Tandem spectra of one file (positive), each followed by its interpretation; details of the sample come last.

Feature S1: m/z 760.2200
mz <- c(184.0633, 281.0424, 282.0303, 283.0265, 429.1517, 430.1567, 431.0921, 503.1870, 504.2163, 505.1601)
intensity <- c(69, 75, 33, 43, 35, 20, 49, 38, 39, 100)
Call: Likely siloxane background ion. This scan alone may not settle the call. Eluted at 3772 s.

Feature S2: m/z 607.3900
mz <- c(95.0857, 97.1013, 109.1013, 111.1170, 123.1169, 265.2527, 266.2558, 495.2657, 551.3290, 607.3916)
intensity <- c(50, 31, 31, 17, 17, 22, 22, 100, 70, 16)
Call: Likely formula C38H55O4P ([M+H]+, ion C38H56O4P+). Eluted at 3562 s.
Structure candidates for C38H55O4P [M+H]+, most likely first: CC(C)(C)c1ccc(OP(=O)(Oc2ccc(C(C)(C)C)cc2C(C)(C)C)Oc2ccc(C(C)(C)C)cc2C(C)(C)C)cc1 (in silico) (15%) | (2-tert-butylphenyl) bis(2,4-ditert-butylphenyl) phosphate, CC(C)(C)c1ccc(OP(=O)(Oc2ccccc2C(C)(C)C)Oc2ccc(C(C)(C)C)cc2C(C)(C)C)c(C(C)(C)C)c1 (6%) | not listed (79%)
Peak assignments: 607.3916 = precursor | 551.3290 = C34H48O4P+ (C4H8 lost) | 495.2657 = C30H40O4P+ | 265.2527 = C18H33O+ | 123.1169 = C9H15+ | 111.1170 = C8H15+ | 109.1013 = C8H13+ | 97.1013 = C7H13+ | 95.0857 = C7H11+

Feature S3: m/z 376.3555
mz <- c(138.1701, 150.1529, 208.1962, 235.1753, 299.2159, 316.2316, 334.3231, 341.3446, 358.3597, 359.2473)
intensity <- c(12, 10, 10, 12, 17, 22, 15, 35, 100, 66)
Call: Unknown. Eluted at 3102 s.

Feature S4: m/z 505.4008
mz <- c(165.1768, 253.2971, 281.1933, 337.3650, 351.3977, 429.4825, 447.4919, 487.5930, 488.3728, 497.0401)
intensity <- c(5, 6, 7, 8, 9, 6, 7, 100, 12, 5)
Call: Best ion formula, uncertain: C30H53N2O4+. Eluted at 3571 s.

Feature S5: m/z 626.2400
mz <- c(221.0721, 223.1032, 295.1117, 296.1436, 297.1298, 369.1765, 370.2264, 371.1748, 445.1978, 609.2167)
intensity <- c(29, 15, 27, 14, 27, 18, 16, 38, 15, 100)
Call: Likely siloxane background ion. This scan alone may not settle the call. Eluted at 3672 s.

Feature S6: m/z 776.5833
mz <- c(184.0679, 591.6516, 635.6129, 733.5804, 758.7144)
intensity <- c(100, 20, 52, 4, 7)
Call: Best ion formula, uncertain: C42H83NO9P+. Eluted at 3083 s.

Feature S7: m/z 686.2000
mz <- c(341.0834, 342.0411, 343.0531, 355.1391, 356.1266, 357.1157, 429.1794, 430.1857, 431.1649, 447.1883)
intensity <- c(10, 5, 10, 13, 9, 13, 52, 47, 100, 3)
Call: Likely siloxane background ion. This scan alone may not settle the call. Eluted at 3635 s.

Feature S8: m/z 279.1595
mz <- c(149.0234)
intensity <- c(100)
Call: [M+H]+ of C16H22O4; a weak lead is Dibutyl phthalate, CCCCOC(=O)c1ccccc1C(=O)OCCCC or something close to it. Likely class: Benzene and substituted derivatives. Eluted at 3152 s.
Structure candidates for C16H22O4 [M+H]+, most likely first: Dibutyl phthalate, CCCCOC(=O)c1ccccc1C(=O)OCCCC (52%) | Diisobutyl phthalate, CC(C)COC(=O)c1ccccc1C(=O)OCC(C)C (7%) | MEHP, CCCCC(CC)COC(=O)c1ccccc1C(=O)O (5%) | not listed (36%)
Peak assignments: 149.0234 = C8H5O3+

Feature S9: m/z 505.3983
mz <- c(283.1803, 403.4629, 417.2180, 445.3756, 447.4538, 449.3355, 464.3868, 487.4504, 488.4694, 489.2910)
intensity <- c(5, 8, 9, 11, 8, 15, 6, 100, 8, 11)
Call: Precursor loses C4H8 to 449.3355, C2H4O2 to 445.3756. Eluted at 2673 s.

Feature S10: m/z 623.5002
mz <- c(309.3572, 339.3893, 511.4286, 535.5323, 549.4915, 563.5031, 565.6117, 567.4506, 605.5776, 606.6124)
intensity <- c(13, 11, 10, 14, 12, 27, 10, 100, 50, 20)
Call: Best ion formula, uncertain: C41H67O4+. This scan alone may not settle the call. Eluted at 2663 s.

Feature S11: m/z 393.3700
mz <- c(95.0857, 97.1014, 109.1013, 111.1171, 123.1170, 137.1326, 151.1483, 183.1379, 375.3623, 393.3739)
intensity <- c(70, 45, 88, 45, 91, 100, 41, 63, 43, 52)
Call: Best ion formula, uncertain: C26H49O2+. Eluted at 2681 s.
Peak assignments: 393.3739 = precursor | 375.3623 = C26H47O+ (H2O lost) | 183.1379 = C11H19O2+ | 151.1483 = C11H19+ | 137.1326 = C10H17+ | 123.1170 = C9H15+ | 111.1171 = C8H15+ | 109.1013 = C8H13+ | 97.1014 = C7H13+ | 95.0857 = C7H11+

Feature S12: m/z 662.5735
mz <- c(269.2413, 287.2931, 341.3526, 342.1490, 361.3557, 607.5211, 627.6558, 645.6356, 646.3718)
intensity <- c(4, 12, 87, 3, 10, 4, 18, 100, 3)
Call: The ion is C41H76NO5+. This scan alone may not settle the call. Much of the strong signal is not assigned to this ion. Eluted at 3683 s.

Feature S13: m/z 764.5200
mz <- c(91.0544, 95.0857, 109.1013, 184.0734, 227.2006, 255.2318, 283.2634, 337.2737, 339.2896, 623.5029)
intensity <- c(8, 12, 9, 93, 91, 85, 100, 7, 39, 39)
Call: Best ion formula, uncertain: C43H75NO8P+. This scan alone may not settle the call. Eluted at 3127 s.
Peak assignments: 339.2896 = C21H39O3+ | 337.2737 = C21H37O3+ | 283.2634 = C18H35O2+ | 255.2318 = C16H31O2+ | 227.2006 = C14H27O2+ | 184.0734 = C5H15NO4P+ | 109.1013 = C8H13+ | 95.0857 = C7H11+ | 91.0544 = C7H7+

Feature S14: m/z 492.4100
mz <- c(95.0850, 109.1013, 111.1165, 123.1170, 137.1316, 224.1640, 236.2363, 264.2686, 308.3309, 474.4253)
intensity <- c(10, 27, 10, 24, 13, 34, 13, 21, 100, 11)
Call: Fragments with one fitting formula: 123.1170 C9H15+, 111.1165 C8H15+, 109.1013 C8H13+. Tentative formulas, best first: C27H58NO4S+, score 0.10. Eluted at 2713 s.

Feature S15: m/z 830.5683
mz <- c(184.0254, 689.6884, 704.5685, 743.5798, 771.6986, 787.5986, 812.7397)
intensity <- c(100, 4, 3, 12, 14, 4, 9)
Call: Tentatively the lipid PC 40:8 (C48H81NO8P, [M]+). Eluted at 2955 s.
Peak assignments: 184.0254 = C7H6NO5+

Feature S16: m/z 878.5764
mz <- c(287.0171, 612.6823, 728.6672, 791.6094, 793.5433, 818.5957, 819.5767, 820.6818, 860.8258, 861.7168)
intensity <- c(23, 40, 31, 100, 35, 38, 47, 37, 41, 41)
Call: Best ion formula, uncertain: C45H85NO13P+. Eluted at 2841 s.

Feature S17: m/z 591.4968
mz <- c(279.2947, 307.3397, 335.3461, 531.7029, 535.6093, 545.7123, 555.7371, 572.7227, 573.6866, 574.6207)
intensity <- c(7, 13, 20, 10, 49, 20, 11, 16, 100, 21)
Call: The ion is C35H68NaO5+. This scan alone may not settle the call. Eluted at 3655 s.

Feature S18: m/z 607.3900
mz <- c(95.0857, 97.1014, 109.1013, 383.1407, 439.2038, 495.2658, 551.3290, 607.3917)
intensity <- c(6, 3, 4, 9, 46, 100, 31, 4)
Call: Likely formula C38H55O4P ([M+H]+, ion C38H56O4P+). Likely class: Organic phosphoric acids and derivatives. Eluted at 3224 s.
Structure candidates for C38H55O4P [M+H]+, most likely first: CC(C)(C)c1ccc(OP(=O)(Oc2ccc(C(C)(C)C)cc2C(C)(C)C)Oc2ccc(C(C)(C)C)cc2C(C)(C)C)cc1 (in silico) (16%) | (2-tert-butylphenyl) bis(2,4-ditert-butylphenyl) phosphate, CC(C)(C)c1ccc(OP(=O)(Oc2ccccc2C(C)(C)C)Oc2ccc(C(C)(C)C)cc2C(C)(C)C)c(C(C)(C)C)c1 (4%) | not listed (80%)
Peak assignments: 607.3917 = precursor | 551.3290 = C34H48O4P+ (C4H8 lost) | 495.2658 = C30H40O4P+ | 439.2038 = C26H32O4P+ | 383.1407 = C22H24O4P+ | 109.1013 = C8H13+ | 95.0857 = C7H11+

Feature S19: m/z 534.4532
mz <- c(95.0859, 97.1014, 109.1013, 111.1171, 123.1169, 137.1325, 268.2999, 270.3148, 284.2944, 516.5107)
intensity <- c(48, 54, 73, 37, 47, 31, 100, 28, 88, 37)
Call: Best ion formula, uncertain: C33H60NO4+. Eluted at 3781 s.
Peak assignments: 284.2944 = C18H38NO+ | 270.3148 = C18H40N+ | 268.2999 = C18H38N+ | 137.1325 = C10H17+ | 123.1169 = C9H15+ | 111.1171 = C8H15+ | 109.1013 = C8H13+ | 97.1014 = C7H13+ | 95.0859 = C7H11+

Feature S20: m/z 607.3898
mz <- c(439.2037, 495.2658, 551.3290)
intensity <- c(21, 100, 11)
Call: Likely formula C38H55O4P ([M+H]+, ion C38H56O4P+). Likely class: Organic phosphoric acids and derivatives. Eluted at 2743 s.
Structure candidates for C38H55O4P [M+H]+, most likely first: CC(C)(C)c1ccc(OP(=O)(Oc2ccc(C(C)(C)C)cc2C(C)(C)C)Oc2ccc(C(C)(C)C)cc2C(C)(C)C)cc1 (in silico) (16%) | (2-tert-butylphenyl) bis(2,4-ditert-butylphenyl) phosphate, CC(C)(C)c1ccc(OP(=O)(Oc2ccccc2C(C)(C)C)Oc2ccc(C(C)(C)C)cc2C(C)(C)C)c(C(C)(C)C)c1 (4%) | not listed (80%)
Peak assignments: 551.3290 = C34H48O4P+ (C4H8 lost) | 495.2658 = C30H40O4P+ | 439.2037 = C26H32O4P+

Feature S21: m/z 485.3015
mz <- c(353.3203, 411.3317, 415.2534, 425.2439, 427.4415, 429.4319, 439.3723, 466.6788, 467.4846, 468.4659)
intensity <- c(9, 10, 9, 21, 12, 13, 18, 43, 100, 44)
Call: Best ion formula, uncertain: C28H41N2O5+. This scan alone may not settle the call. Eluted at 2771 s.

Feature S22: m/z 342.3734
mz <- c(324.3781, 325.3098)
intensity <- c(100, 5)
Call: Best ion formula, uncertain: C22H48NO+. Much of the strong signal is not assigned to this ion. Eluted at 3264 s.

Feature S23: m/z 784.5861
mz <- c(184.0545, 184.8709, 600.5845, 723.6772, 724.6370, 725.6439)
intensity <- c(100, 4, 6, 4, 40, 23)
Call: Best ion formula, uncertain: C44H83NO8P+. This scan alone may not settle the call. Much of the strong signal is not assigned to this ion. Eluted at 3330 s.

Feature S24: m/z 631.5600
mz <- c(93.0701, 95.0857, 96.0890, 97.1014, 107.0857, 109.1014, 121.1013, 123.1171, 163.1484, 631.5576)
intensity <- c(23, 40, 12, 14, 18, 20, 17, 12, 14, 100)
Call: Fragments with one fitting formula: 163.1484 C12H19+, 123.1171 C9H15+, 121.1013 C9H13+, 109.1014 C8H13+, 107.0857 C8H11+, 97.1014 C7H13+, 95.0857 C7H11+, 93.0701 C7H9+. Tentative formulas, best first: C41H76O2P+, score 0.71. Top candidate: [M+H]+ of C41H75O2P. Eluted at 3108 s.

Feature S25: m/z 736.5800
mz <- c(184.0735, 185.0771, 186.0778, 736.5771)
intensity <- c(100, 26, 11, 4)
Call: Tentatively the lipid PC O-32:0;O (C40H82NO8P, [M+H]+). Eluted at 3310 s.
Peak assignments: 184.0735 = C5H15NO4P+

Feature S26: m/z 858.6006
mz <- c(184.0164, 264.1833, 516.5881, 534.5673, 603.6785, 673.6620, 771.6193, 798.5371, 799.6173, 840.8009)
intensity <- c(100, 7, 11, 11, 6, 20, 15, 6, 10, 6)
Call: Best ion formula, uncertain: C50H85NO8P+. Eluted at 3155 s.
Peak assignments: 673.6620 = C49H85+ | 184.0164 = C7H7NO3P+

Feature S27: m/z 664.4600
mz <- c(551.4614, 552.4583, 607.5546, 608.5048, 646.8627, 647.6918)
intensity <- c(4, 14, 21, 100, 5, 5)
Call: Best ion formula, uncertain: C42H64O4P+. The selected precursor is its M+1 isotope peak. Eluted at 3683 s.

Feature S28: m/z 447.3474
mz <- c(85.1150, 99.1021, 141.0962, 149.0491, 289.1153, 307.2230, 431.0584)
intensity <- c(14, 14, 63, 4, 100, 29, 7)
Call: Best ion formula, uncertain: C28H47O4+. Much of the strong signal is not assigned to this ion. Eluted at 3793 s.

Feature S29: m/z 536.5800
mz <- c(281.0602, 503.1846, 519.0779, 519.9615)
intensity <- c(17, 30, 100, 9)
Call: Likely siloxane background ion. This scan alone may not settle the call. Eluted at 3864 s.

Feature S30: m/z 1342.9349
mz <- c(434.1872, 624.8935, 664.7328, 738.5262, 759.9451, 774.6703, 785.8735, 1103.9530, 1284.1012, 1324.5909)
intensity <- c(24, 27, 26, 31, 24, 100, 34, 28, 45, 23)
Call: Best ion formula, uncertain: C84H130NO8P2+. This ion alone may not settle the call. Much of the strong signal is not assigned to this ion. Eluted at 3496 s.

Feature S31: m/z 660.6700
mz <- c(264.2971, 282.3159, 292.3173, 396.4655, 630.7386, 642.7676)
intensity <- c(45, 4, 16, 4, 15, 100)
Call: The ion is C44H86NO2+. This scan alone may not settle the call. Much of the strong signal is not assigned to this ion. Eluted at 4005 s.

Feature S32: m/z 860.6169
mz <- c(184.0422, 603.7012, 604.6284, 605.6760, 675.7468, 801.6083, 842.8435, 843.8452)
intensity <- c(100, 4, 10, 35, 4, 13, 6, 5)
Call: Best ion formula, uncertain: C50H87NO8P+. Eluted at 3314 s.

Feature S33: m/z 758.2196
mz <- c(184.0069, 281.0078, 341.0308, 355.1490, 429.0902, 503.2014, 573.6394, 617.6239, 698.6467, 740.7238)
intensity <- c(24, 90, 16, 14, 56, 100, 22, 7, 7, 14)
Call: Likely siloxane background ion. This scan alone may not settle the call. Eluted at 2637 s.

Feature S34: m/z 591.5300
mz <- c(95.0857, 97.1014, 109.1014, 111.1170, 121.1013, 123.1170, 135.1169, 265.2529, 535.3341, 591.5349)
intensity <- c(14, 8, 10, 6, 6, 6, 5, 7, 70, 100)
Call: Best ion formula, uncertain: C38H71O4+. Eluted at 3468 s.

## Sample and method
Organism: Homo sapiens
Acquired on: LTQ Orbitrap Velos
Preparation in this study: MPLEx chloroform/methanol extraction of cells, lipid (organic) phase dried; LC-MS/MS lipidomics in positive mode on a C18 HSS T3 column, LTQ Orbitrap Velos.
Treatment: icMERS-CoV infection
Material: primary lung fibroblasts
Time: 24 h
Method: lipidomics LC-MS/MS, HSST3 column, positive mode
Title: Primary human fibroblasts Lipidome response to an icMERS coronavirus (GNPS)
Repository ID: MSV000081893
